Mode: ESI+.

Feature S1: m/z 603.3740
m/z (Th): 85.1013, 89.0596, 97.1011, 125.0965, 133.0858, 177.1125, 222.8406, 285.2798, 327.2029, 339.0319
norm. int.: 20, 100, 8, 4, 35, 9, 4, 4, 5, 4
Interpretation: Tentatively CCCCCCCCCCCCCCOCCOCCOCCOCCOCCOCCOCCOS(=O)(=O)O or a related isomer (C28H58O11S, [M+H]+). Likely class: Organic sulfuric acids and derivatives. (p = 0.52). RT = 6.5 min.
Assigned peaks: m/z 85.1013 C6H13+; m/z 89.0596 C4H9O2+; m/z 97.1011 C7H13+; m/z 133.0858 C6H13O3+; m/z 177.1125 C8H17O4+
Possible structures for C28H58O11S [M+H]+ (probability): CCCCCCCCCCCCCCOCCOCCOCCOCCOCCOCCOCCOS(=O)(=O)O, p=52%; not listed, p=48%

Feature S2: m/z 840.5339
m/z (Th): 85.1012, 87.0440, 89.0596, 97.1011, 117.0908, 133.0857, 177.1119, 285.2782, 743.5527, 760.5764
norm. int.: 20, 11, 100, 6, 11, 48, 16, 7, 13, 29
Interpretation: Tentatively CCCCCCCCCCCCCCOCCOCCOCCOCCOCCOCCOCCOCCOCCOCCOCCOCCOS(=O)(=O)O or a related isomer (C38H78O16S, [M+NH4]+). (p = 0.64). RT = 6.6 min.
Assigned peaks: m/z 85.1012 C6H13+; m/z 87.0440 C4H7O2+; m/z 89.0596 C4H9O2+; m/z 97.1011 C7H13+; m/z 117.0908 C6H13O2+; m/z 133.0857 C6H13O3+; m/z 177.1119 C8H17O4+; m/z 285.2782 C18H37O2+; m/z 743.5527 C38H79O13+ (loss of H3NO3S)
Possible structures for C38H78O16S [M+NH4]+ (probability): CCCCCCCCCCCCCCOCCOCCOCCOCCOCCOCCOCCOCCOCCOCCOCCOCCOS(=O)(=O)O, p=64%; not listed, p=36%

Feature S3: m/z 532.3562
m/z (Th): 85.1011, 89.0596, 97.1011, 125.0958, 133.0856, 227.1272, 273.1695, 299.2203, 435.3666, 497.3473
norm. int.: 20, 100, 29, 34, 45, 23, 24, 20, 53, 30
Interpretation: Fragments with one fitting formula: 133.0856 C6H13O3+, 125.0958 C8H13O+, 97.1011 C7H13+, 89.0596 C4H9O2+, 85.1011 C6H13+. Possible markers: 133.0856 (polyethylene glycol unit), 89.0596 (polyethylene glycol unit). RT = 6.8 min

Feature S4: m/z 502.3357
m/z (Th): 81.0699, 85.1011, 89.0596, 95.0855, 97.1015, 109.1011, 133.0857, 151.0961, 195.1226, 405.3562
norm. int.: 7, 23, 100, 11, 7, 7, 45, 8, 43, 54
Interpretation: Fragments with one fitting formula: 151.0961 C6H15O4+, 133.0857 C6H13O3+, 109.1011 C8H13+, 97.1015 C7H13+, 95.0855 C7H11+, 89.0596 C4H9O2+, 85.1011 C6H13+, 81.0699 C6H9+. Possible markers: 133.0857 (polyethylene glycol unit), 89.0596 (polyethylene glycol unit). RT = 6.9 min

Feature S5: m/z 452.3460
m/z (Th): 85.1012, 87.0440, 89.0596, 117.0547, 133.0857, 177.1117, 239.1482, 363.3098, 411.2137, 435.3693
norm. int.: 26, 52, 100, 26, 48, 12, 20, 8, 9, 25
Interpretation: Fragments with one fitting formula: 133.0857 C6H13O3+, 117.0547 C5H9O3+, 89.0596 C4H9O2+, 87.0440 C4H7O2+, 85.1012 C6H13+. Possible markers: 133.0857 (polyethylene glycol unit), 89.0596 (polyethylene glycol unit). RT = 6.9 min

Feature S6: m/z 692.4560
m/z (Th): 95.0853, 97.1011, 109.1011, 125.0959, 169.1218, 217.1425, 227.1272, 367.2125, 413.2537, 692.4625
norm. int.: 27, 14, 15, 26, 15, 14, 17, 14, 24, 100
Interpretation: Formula candidates: C35H66NO12+ (86% of fragment height). Fragments with one fitting formula: 169.1218 C10H17O2+, 125.0959 C8H13O+, 109.1011 C8H13+, 97.1011 C7H13+, 95.0853 C7H11+. RT = 7.0 min

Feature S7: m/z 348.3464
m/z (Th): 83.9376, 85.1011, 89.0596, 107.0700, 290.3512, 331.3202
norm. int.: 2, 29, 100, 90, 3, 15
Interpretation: C20H46NO3+; most likely C20H42O3 as [M+NH4]+. No structure assigned. Likely class: Organooxygen compounds. (p = 0.87). RT = 7.1 min.
Assigned peaks: m/z 85.1011 C6H13+; m/z 107.0700 C4H11O3+; m/z 331.3202 C20H43O3+ (loss of NH3)

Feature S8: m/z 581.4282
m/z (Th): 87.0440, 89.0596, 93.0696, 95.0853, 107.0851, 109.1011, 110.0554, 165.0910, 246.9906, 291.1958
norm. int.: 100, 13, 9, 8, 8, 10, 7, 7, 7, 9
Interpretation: Formula candidates: C29H62N2O7P+ (79% of fragment height). Fragments with one fitting formula: 165.0910 C10H13O2+, 109.1011 C8H13+, 107.0851 C8H11+, 95.0853 C7H11+, 93.0696 C7H9+, 89.0596 C4H9O2+, 87.0440 C4H7O2+. RT = 7.1 min

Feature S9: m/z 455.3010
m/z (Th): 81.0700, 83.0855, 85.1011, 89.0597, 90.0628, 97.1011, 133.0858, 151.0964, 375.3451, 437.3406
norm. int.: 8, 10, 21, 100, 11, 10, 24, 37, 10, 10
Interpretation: Formula candidates: C25H43O7+ (62% of fragment height). Fragments with one fitting formula: 151.0964 C6H15O4+, 133.0858 C6H13O3+, 97.1011 C7H13+, 89.0597 C4H9O2+, 85.1011 C6H13+, 83.0855 C6H11+, 81.0700 C6H9+. Possible markers: 133.0858 (polyethylene glycol unit), 89.0597 (polyethylene glycol unit). RT = 7.3 min

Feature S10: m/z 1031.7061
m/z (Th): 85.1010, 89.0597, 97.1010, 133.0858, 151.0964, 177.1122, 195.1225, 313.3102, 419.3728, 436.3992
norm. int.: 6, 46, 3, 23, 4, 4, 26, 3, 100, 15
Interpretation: Fragments with one fitting formula: 133.0858 C6H13O3+, 89.0597 C4H9O2+, 85.1010 C6H13+. Possible markers: 133.0858 (polyethylene glycol unit), 89.0597 (polyethylene glycol unit). RT = 7.4 min

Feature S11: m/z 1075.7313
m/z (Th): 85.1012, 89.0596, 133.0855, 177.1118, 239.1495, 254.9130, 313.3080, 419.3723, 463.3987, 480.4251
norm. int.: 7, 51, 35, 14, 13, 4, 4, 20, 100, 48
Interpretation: Fragments with one fitting formula: 133.0855 C6H13O3+, 89.0596 C4H9O2+, 85.1012 C6H13+. Possible markers: 133.0855 (polyethylene glycol unit), 89.0596 (polyethylene glycol unit). RT = 7.5 min

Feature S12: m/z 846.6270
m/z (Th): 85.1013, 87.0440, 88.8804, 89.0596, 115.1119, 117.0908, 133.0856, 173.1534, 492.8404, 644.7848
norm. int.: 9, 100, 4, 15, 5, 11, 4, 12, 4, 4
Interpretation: Fragments with one fitting formula: 173.1534 C10H21O2+, 117.0908 C6H13O2+, 115.1119 C7H15O+, 89.0596 C4H9O2+, 87.0440 C4H7O2+, 85.1013 C6H13+. RT = 7.5 min

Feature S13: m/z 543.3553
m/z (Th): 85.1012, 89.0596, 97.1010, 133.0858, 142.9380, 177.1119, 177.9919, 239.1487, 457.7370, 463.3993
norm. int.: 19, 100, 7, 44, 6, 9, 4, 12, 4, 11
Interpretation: Best ion formula, uncertain: C26H55O9S+. Another ion of the same compound would help confirm this. (p = 0.85). RT = 7.5 min.
Assigned peaks: m/z 85.1012 C6H13+; m/z 89.0596 C4H9O2+; m/z 97.1010 C7H13+; m/z 133.0858 C6H13O3+; m/z 177.1119 C8H17O4+; m/z 239.1487 C10H23O6+; m/z 463.3993 C26H55O6+ (loss of SO3)

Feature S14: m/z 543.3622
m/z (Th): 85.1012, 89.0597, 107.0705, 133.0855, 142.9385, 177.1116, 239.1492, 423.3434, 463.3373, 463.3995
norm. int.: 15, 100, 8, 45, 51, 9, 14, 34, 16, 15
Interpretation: Fragments with one fitting formula: 133.0855 C6H13O3+, 107.0705 C4H11O3+, 89.0597 C4H9O2+, 85.1012 C6H13+. Possible markers: 133.0855 (polyethylene glycol unit), 89.0597 (polyethylene glycol unit). RT = 7.6 min

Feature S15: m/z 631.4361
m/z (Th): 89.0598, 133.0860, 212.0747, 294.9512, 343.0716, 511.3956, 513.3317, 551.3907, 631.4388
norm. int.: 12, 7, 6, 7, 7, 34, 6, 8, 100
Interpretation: Best ion formula, uncertain: C32H64NaO10+. Another ion of the same compound would help confirm this. (p = 0.80). RT = 7.7 min.
Assigned peaks: m/z 89.0598 C4H9O2+; m/z 133.0860 C6H13O3+; m/z 511.3956 C28H56NaO6+; m/z 631.4388 C32H64NaO10+ (precursor)

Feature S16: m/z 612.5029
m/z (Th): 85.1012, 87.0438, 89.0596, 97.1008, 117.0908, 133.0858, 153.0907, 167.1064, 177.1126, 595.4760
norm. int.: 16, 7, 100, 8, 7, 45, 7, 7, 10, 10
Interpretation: Tentatively CCCCCCCCCCCCCCCCOCCOCCOCCOCCOCCOCCOCCOCCO or a related isomer (C32H66O9, [M+NH4]+). Likely class: Organooxygen compounds. (p = 0.52). RT = 8.3 min.
Assigned peaks: m/z 85.1012 C6H13+; m/z 87.0438 C4H7O2+; m/z 97.1008 C7H13+; m/z 117.0908 C6H13O2+; m/z 153.0907 C9H13O2+; m/z 167.1064 C10H15O2+; m/z 595.4760 C32H67O9+ (loss of NH3)
Possible structures for C32H66O9 [M+NH4]+ (probability): CCCCCCCCCCCCCCCCOCCOCCOCCOCCOCCOCCOCCOCCO, p=52%; not listed, p=48%

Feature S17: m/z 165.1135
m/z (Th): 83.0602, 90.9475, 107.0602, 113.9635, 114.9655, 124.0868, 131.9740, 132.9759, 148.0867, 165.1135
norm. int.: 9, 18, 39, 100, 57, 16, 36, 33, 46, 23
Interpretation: Ion formula C8H13N4+; adduct and structure open. A better scan would help confirm this. Much of the strong signal is not assigned to this ion. RT = 9.7 min

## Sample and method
Organism listed for the study: Homo sapiens
Instrument: Q Exactive
This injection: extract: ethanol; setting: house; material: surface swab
Data set: Homechem LCMS data
Keywords: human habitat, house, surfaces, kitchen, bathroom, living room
